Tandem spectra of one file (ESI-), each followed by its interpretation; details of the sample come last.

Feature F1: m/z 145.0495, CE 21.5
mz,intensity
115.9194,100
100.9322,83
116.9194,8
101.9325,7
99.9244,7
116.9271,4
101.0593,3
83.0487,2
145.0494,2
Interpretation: Likely inorganic or metal-containing ion. The spectrum may be mixed. RT 6.4 min.

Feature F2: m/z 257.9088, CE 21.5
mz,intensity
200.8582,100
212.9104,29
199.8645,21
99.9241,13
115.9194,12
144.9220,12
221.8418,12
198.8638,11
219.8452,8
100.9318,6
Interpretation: Likely inorganic or metal-containing ion. RT 6.4 min.

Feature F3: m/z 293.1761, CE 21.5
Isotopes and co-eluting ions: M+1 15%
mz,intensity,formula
236.1052,100,C13H16O4-•
221.1543,66,C14H21O2- loss of C3H4O2
200.8582,46,
293.1766,40,precursor
220.1459,10,
134.8935,8,
71.0123,7,
135.9015,6,
280.1707,3,
260.8792,3,
Interpretation: Likely formula C17H26O4 ([M-H]-, ion C17H25O4-). This scan alone may not settle the call. RT 6.4 min.

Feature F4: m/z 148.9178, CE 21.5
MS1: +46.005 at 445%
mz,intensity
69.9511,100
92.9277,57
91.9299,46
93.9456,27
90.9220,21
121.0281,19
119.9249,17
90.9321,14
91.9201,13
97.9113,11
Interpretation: Likely inorganic or metal-containing ion. RT 6.4 min.

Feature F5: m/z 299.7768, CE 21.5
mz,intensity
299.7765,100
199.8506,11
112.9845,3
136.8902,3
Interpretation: Likely inorganic or metal-containing ion. This scan alone may not settle the call. RT 6.4 min.

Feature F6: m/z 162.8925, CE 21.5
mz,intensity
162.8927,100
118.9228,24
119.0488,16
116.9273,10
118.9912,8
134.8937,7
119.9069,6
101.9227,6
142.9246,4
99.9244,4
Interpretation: Likely inorganic or metal-containing ion. The spectrum may be mixed. RT 6.4 min.

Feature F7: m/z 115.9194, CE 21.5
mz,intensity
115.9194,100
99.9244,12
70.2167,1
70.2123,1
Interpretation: Likely inorganic or metal-containing ion. This scan alone may not settle the call. RT 6.4 min.

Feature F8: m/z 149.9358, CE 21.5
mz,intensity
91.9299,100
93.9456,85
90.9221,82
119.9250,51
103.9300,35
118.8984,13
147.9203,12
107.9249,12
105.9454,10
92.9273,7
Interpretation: Likely inorganic or metal-containing ion. RT 6.4 min.

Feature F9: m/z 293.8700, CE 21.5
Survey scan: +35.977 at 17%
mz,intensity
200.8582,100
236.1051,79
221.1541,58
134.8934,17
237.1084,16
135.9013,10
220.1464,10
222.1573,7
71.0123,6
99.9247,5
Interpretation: Likely inorganic or metal-containing ion. RT 6.4 min.

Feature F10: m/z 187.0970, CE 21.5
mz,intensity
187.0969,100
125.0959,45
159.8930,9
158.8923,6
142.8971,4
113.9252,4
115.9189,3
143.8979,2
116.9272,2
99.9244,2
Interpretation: Likely inorganic or metal-containing ion. This scan alone may not settle the call. RT 6.4 min.

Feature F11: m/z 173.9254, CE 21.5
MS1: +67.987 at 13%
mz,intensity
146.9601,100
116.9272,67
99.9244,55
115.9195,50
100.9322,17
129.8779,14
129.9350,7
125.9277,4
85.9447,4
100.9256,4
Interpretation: Likely inorganic or metal-containing ion. RT 6.4 min.

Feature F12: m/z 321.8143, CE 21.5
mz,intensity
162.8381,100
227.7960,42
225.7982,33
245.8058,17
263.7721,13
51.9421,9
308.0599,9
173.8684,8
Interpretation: Likely inorganic or metal-containing ion. RT 6.4 min.

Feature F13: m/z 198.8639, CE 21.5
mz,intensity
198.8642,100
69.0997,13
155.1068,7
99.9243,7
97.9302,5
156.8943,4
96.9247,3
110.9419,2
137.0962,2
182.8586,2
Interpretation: Likely inorganic or metal-containing ion. This scan alone may not settle the call. RT 6.4 min.

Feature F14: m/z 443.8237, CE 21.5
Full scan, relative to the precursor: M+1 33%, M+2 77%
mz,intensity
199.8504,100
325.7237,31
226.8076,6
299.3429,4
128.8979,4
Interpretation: Likely inorganic or metal-containing ion. RT 6.4 min.

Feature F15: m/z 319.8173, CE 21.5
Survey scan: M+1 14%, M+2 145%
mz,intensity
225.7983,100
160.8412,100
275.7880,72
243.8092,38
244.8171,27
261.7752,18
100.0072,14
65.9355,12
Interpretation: Likely inorganic or metal-containing ion. RT 6.4 min.

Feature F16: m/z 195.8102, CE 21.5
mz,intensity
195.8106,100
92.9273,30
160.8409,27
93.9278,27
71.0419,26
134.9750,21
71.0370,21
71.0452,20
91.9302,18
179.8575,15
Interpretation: Likely inorganic or metal-containing ion. RT 6.5 min.

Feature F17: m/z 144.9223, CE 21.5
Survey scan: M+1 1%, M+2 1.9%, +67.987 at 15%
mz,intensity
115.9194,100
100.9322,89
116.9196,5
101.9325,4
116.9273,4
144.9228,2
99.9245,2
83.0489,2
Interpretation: Likely inorganic or metal-containing ion. RT 6.5 min.

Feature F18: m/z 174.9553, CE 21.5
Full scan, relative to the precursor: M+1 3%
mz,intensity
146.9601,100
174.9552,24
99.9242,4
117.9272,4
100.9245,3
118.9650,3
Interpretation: Likely inorganic or metal-containing ion. RT 6.5 min.

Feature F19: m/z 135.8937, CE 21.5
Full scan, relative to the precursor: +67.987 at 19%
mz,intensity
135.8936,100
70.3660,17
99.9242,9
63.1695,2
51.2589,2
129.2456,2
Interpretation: Likely inorganic or metal-containing ion. This scan alone may not settle the call. RT 6.5 min.

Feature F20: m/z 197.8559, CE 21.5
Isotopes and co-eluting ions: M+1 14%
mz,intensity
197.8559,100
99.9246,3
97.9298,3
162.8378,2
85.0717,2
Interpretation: Likely inorganic or metal-containing ion. RT 6.5 min.

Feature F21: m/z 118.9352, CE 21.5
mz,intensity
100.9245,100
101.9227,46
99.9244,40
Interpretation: Likely inorganic or metal-containing ion. This scan alone may not settle the call. The spectrum may be mixed. RT 6.5 min.

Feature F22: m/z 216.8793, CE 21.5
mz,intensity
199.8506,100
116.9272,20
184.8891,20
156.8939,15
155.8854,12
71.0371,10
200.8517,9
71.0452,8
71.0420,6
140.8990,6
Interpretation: Likely inorganic or metal-containing ion. The spectrum may be mixed. RT 6.5 min.

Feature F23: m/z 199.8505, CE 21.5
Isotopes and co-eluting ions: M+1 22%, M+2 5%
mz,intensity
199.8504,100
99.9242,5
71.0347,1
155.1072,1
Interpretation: Likely inorganic or metal-containing ion. This scan alone may not settle the call. RT 6.5 min.

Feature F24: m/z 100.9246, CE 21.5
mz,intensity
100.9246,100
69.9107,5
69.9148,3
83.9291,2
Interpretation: Likely inorganic or metal-containing ion. The spectrum may be mixed. RT 6.5 min.

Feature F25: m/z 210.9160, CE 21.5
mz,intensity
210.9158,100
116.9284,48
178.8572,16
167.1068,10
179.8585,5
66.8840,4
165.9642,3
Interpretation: Likely inorganic or metal-containing ion. The spectrum may be mixed. RT 6.5 min.

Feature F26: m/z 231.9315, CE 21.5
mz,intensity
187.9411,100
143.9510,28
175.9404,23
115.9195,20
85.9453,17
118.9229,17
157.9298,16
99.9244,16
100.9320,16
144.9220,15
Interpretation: Likely inorganic or metal-containing ion. RT 6.5 min.

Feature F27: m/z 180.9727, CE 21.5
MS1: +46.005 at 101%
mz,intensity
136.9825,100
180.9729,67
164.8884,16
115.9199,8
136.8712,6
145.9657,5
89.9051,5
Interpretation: Likely inorganic or metal-containing ion. RT 6.5 min.

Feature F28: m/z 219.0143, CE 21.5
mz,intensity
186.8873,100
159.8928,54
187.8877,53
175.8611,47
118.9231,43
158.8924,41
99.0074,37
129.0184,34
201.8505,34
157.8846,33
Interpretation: Likely inorganic or metal-containing ion. The spectrum may be mixed. RT 6.5 min.

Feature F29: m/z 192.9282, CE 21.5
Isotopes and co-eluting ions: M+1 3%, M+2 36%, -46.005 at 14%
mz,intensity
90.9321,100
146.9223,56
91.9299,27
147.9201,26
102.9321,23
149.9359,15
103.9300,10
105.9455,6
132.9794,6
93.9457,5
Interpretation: Likely inorganic or metal-containing ion. RT 6.5 min.

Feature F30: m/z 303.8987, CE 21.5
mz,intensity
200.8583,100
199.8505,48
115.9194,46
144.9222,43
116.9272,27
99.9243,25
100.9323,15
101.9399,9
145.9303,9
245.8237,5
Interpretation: Likely inorganic or metal-containing ion. RT 6.5 min.

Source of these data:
Organism or sample type: Solanum lycopersicum
Acquired on: Thermo Q Exactive Plus Orbitrap
Strain: Moneymaker
Treatment: control (no waterlogging)
Material: roots
Method: C30 reversed phase, negative mode
Extract: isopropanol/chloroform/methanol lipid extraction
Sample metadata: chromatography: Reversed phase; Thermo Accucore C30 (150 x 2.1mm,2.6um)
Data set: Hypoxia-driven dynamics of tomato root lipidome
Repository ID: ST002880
